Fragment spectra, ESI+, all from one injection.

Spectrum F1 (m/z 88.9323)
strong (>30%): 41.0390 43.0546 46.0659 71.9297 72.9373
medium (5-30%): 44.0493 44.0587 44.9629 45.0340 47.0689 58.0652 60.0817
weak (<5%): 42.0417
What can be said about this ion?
Likely iron adduct ion: FeHO2+. Estimated probability 0.97.

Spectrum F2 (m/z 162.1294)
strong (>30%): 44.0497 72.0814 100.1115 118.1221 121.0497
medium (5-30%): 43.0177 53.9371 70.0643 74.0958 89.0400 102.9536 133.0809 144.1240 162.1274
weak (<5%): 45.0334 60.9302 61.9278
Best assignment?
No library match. Formula: undetermined. Small ions: 100.1115 C6H14N+, 74.0958 C4H12N+, 44.0497 C2H6N+.

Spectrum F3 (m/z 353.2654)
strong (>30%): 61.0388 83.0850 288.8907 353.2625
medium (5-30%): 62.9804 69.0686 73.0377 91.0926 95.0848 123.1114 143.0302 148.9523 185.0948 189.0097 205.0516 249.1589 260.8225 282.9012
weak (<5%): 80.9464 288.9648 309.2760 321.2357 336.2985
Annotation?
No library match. Formula: undetermined. Small ions: 95.0848 C7H11+, 83.0850 C6H11+.

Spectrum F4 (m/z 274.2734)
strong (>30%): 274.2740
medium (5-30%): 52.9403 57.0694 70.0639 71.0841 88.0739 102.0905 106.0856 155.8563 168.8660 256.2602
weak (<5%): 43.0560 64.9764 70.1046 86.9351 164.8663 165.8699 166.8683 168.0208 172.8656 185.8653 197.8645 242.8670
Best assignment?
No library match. Formula: undetermined. Small ions: 106.0856 C4H12NO2+, 57.0694 C4H9+.

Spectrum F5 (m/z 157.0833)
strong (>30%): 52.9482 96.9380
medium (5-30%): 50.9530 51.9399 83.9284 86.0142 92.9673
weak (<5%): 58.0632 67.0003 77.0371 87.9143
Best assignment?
Reads as inorganic or metal-containing ion. Estimated probability 0.80.

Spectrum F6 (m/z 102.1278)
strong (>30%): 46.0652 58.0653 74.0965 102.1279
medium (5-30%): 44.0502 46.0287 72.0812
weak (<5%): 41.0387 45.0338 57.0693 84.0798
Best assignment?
Likely Triethylamine, CCN(CC)CC (C6H15N, [M+H]+). Likely class: Organonitrogen compounds. Estimated probability 0.80.
Annotated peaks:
102.1279 C6H16N+ precursor
74.0965 C4H12N+ loss of C2H4
72.0812 C4H10N+ loss of C2H6
58.0653 C3H8N+ loss of C3H8
57.0693 C4H9+ loss of C2H7N
46.0652 C2H8N+ loss of C4H8
44.0502 C2H6N+ loss of C4H10
41.0387 C3H5+ loss of C3H11N
Possible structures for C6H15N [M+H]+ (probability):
80% Triethylamine, CCN(CC)CC
20% other

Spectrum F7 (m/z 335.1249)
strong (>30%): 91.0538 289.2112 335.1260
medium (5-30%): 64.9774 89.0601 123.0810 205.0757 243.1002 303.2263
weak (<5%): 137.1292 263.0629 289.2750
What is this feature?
Tentatively Benzyl butyl phthalate, CCCCOC(=O)c1ccccc1C(=O)OCc1ccccc1 or a related isomer (C19H20O4, [M+Na]+). Estimated probability 0.52.
Annotated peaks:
335.1260 C19H20NaO4+ precursor
243.1002 C15H15O3+ loss of C4H5NaO
123.0810 C8H11O+
91.0538 C7H7+
Possible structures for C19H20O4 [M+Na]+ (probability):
52% Benzyl butyl phthalate, CCCCOC(=O)c1ccccc1C(=O)OCc1ccccc1
48% other

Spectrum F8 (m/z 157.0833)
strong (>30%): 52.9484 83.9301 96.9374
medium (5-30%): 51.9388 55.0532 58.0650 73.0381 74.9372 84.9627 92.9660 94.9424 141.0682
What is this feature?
Reads as inorganic or metal-containing ion. Estimated probability 0.80.

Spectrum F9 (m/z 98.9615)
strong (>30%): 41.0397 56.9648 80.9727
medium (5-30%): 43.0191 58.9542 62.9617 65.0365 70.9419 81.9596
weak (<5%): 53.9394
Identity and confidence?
Reads as inorganic or metal-containing ion. Estimated probability 0.80.

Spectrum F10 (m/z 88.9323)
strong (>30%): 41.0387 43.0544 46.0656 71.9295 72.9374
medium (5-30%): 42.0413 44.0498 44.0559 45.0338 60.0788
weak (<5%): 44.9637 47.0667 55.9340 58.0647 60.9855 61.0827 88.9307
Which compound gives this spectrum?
Likely iron adduct ion: FeHO2+. Estimated probability 0.97.

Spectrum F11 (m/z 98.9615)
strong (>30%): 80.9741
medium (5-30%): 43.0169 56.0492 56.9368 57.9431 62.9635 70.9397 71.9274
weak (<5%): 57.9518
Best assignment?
Reads as inorganic or metal-containing ion. Estimated probability 0.80.

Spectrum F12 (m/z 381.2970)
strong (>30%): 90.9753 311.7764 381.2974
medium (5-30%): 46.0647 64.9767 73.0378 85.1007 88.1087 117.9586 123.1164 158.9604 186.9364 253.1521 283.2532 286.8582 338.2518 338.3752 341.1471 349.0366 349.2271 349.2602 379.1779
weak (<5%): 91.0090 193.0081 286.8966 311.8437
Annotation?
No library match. Formula: undetermined. Small ions: 123.1164 C9H15+, 85.1007 C6H13+, 46.0647 C2H8N+.

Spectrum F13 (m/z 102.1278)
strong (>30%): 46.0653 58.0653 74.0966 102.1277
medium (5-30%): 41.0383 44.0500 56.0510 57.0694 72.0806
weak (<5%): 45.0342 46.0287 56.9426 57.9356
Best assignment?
Likely Triethylamine, CCN(CC)CC (C6H15N, [M+H]+). Likely class: Organonitrogen compounds. Estimated probability 0.80.
Annotated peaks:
102.1277 C6H16N+ precursor
74.0966 C4H12N+ loss of C2H4
72.0806 C4H10N+ loss of C2H6
58.0653 C3H8N+ loss of C3H8
57.0694 C4H9+ loss of C2H7N
46.0653 C2H8N+ loss of C4H8
44.0500 C2H6N+ loss of C4H10
41.0383 C3H5+ loss of C3H11N
Possible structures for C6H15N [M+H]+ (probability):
80% Triethylamine, CCN(CC)CC
20% other

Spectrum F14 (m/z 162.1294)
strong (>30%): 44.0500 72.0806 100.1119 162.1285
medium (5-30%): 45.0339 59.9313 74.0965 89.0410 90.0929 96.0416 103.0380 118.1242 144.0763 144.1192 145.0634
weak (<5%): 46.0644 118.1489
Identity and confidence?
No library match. Formula: undetermined. Losses from the precursor: H2O to 144.1192. Small ions: 100.1119 C6H14N+, 74.0965 C4H12N+, 72.0806 C4H10N+, 44.0500 C2H6N+.

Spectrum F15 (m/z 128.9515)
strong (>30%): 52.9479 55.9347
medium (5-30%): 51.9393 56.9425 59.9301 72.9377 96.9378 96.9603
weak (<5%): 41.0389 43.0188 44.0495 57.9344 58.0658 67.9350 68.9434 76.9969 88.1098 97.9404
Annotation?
Reads as inorganic or metal-containing ion. Estimated probability 0.80.

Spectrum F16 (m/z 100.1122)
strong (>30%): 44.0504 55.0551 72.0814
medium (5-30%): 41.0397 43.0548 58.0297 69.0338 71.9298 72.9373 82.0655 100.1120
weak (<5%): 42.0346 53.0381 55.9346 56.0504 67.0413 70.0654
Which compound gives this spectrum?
Best ion formula, uncertain: C6H14N+. This spectrum alone may not be enough to confirm it. Estimated probability 0.84.
Annotated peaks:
100.1120 C6H14N+ precursor
72.0814 C4H10N+ loss of C2H4
70.0654 C4H8N+ loss of C2H6
55.0551 C4H7+ loss of C2H7N
53.0381 C4H5+ loss of C2H9N
44.0504 C2H6N+ loss of C4H8
43.0548 C3H7+ loss of C3H7N
42.0346 C2H4N+ loss of C4H10
Possible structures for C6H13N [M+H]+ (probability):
9% CC1CCCCN1
5% Cyclohexylamine, NC1CCCCC1
86% other

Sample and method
Species: Homo sapiens
Mass spectrometer: 6545 Q-TOF LC/MS
Title: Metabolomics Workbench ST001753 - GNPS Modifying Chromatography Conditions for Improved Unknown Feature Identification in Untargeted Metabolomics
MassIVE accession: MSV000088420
